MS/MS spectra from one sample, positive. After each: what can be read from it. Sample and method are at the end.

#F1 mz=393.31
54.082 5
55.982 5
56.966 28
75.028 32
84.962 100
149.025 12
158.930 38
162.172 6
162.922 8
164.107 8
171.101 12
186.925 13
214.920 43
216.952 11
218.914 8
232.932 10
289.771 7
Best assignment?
Likely siloxane background ion. This scan alone may not settle the call. (p = 0.93). It comes off at 103 s.

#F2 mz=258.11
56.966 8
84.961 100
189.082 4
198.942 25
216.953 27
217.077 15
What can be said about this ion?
Likely inorganic or metal-containing ion. (p = 0.80). It comes off at 108 s.

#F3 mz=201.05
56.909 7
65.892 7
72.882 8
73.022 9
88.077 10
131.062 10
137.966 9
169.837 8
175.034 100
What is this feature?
No confident formula. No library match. It comes off at 355 s.

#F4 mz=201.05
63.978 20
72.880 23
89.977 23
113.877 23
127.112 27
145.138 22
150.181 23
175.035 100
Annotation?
No confident formula. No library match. It comes off at 359 s.

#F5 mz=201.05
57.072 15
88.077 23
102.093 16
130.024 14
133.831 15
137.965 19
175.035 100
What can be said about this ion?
No confident formula. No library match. It comes off at 400 s.

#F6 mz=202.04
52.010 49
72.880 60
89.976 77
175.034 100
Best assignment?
Likely inorganic or metal-containing ion. This scan alone may not settle the call. (p = 0.78). It comes off at 213 s.

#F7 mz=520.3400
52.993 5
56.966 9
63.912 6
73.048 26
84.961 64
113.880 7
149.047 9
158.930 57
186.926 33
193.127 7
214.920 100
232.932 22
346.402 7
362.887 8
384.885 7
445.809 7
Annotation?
Likely siloxane background ion. This scan alone may not settle the call. (p = 0.93). It comes off at 102 s.

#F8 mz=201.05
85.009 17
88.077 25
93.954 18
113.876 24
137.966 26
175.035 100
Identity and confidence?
No confident formula. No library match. It comes off at 374 s.

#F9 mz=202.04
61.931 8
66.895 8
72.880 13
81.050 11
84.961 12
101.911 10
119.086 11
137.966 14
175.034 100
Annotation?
Likely inorganic or metal-containing ion. This scan alone may not settle the call. (p = 0.78). It comes off at 420 s.

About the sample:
The study covers: Bacteria, Fungi
Mass spectrometer: Q Exactive Plus
Setting: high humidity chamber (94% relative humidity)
Material: building material coupon swab
Project: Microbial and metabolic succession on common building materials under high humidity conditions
Keywords: metabolomics, built environment
